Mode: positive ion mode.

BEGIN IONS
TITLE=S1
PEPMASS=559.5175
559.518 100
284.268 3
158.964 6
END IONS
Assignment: Likely inorganic or metal-containing ion. A better scan would help confirm this. Elutes at 11.9 min.

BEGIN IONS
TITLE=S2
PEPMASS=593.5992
593.595 7 C38H77N2O2+ precursor
328.335 4
327.340 32
311.315 31
310.311 100 C20H40NO+
309.324 18
END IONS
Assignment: Tentative composition C38H77N2O2+. The call may need more than this one scan. Elutes at 11.8 min.
Structure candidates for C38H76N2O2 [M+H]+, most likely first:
  CCCCCCCCCCCCCCCCCC(=O)NCCNC(=O)CCCCCCCCCCCCCCCCC (0.45)
  N-(2-aminoethyl)-N-octadecanoyloctadecanamide, CCCCCCCCCCCCCCCCCC(=O)N(CCN)C(=O)CCCCCCCCCCCCCCCCC (0.03)
  something else (0.52)

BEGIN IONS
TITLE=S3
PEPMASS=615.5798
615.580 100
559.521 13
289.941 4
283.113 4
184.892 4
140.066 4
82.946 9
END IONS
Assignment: Likely inorganic or metal-containing ion. Elutes at 11.8 min.

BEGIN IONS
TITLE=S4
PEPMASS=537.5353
537.534 2 C34H69N2O2+ precursor
300.309 4
299.305 19 C18H39N2O+
284.286 3
283.283 20
282.280 100 C18H36NO+
281.296 16 C18H37N2+
END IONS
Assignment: Tentatively N-[2-(hexadecanoylamino)ethyl]hexadecanamide, CCCCCCCCCCCCCCCC(=O)NCCNC(=O)CCCCCCCCCCCCCCC or a related isomer (C34H68N2O2, [M+H]+). Likely class: Fatty Acyls. Elutes at 11.4 min.
Structure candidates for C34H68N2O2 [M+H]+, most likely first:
  N-[2-(hexadecanoylamino)ethyl]hexadecanamide, CCCCCCCCCCCCCCCC(=O)NCCNC(=O)CCCCCCCCCCCCCCC (0.68)
  something else (0.32)

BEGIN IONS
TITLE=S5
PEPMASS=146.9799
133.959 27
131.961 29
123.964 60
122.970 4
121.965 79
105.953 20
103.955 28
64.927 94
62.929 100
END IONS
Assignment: Likely inorganic or metal-containing ion. Elutes at 11.3 min.

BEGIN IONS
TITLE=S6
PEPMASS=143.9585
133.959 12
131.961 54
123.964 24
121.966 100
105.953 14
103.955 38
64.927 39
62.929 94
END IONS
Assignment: Likely inorganic or metal-containing ion. Elutes at 11.2 min.

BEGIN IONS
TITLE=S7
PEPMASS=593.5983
593.591 5
328.338 6
327.337 24 C20H43N2O+
312.318 3
311.315 17
310.311 100 C20H40NO+
309.326 22 C20H41N2+
282.281 2
END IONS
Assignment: Likely CCCCCCCCCCCCCCCCCC(=O)NCCNC(=O)CCCCCCCCCCCCCCCCC or a close isomer (C38H76N2O2, [M+H]+). Likely class: Fatty Acyls. Elutes at 11.9 min.
Structure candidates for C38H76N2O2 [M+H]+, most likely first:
  CCCCCCCCCCCCCCCCCC(=O)NCCNC(=O)CCCCCCCCCCCCCCCCC (0.75)
  something else (0.25)

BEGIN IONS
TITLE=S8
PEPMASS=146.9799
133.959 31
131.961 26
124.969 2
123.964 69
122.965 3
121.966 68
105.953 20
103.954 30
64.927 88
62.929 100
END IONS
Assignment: Likely inorganic or metal-containing ion. Elutes at 11.8 min.

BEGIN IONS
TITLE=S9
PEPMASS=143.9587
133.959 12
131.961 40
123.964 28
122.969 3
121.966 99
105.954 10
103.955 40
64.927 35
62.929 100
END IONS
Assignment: Likely inorganic or metal-containing ion. Elutes at 11.7 min.

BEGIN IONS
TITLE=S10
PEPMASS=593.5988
593.598 12 C38H77N2O2+ precursor
591.492 6
590.425 6
328.338 19
327.334 29
311.315 30
310.311 100 C20H40NO+
310.269 6
309.322 11
184.891 6
END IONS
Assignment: Tentative composition C38H77N2O2+. The call may need more than this one scan. Elutes at 11.8 min.
Structure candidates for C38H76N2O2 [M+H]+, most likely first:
  CCCCCCCCCCCCCCCCCC(=O)NCCNC(=O)CCCCCCCCCCCCCCCCC (0.52)
  N-(2-aminoethyl)-N-octadecanoyloctadecanamide, CCCCCCCCCCCCCCCCCC(=O)N(CCN)C(=O)CCCCCCCCCCCCCCCCC (0.03)
  something else (0.45)

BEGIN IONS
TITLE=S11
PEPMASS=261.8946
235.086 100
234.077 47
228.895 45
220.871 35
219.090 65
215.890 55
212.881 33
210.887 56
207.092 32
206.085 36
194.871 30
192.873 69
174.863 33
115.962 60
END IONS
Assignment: Mass differences fit CH2O2 to 215.890. Elutes at 11.0 min.

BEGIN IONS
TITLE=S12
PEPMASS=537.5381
537.535 5 C34H69N2O2+ precursor
453.784 2
409.793 2
408.785 2
363.789 5
318.794 5
300.308 4
299.306 15 C18H39N2O+
283.284 30
282.280 100 C18H36NO+
281.296 21 C18H37N2+
END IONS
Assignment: Tentatively N-[2-(hexadecanoylamino)ethyl]hexadecanamide, CCCCCCCCCCCCCCCC(=O)NCCNC(=O)CCCCCCCCCCCCCCC or a related isomer (C34H68N2O2, [M+H]+). A better scan would help confirm this. Elutes at 11.4 min.
Structure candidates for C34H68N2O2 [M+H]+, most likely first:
  N-[2-(hexadecanoylamino)ethyl]hexadecanamide, CCCCCCCCCCCCCCCC(=O)NCCNC(=O)CCCCCCCCCCCCCCC (0.54)
  something else (0.46)

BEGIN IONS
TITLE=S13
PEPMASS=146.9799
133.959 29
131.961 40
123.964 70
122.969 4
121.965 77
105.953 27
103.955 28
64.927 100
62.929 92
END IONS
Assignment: Likely inorganic or metal-containing ion. Elutes at 12.1 min.

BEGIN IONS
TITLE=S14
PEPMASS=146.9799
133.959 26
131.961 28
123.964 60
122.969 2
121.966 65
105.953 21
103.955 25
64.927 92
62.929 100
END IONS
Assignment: Likely inorganic or metal-containing ion. Elutes at 11.9 min.

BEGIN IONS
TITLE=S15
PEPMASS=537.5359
537.535 4 C34H69N2O2+ precursor
300.310 5
299.306 21 C18H39N2O+
283.283 22
282.280 100 C18H36NO+
281.295 16 C18H37N2+
END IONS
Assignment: Tentatively N-[2-(hexadecanoylamino)ethyl]hexadecanamide, CCCCCCCCCCCCCCCC(=O)NCCNC(=O)CCCCCCCCCCCCCCC or a related isomer (C34H68N2O2, [M+H]+). Likely class: Fatty Acyls. Elutes at 11.4 min.
Structure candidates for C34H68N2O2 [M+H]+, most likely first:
  N-[2-(hexadecanoylamino)ethyl]hexadecanamide, CCCCCCCCCCCCCCCC(=O)NCCNC(=O)CCCCCCCCCCCCCCC (0.68)
  something else (0.32)

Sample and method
Mass spectrometer: maXis
Run type: blank
Title: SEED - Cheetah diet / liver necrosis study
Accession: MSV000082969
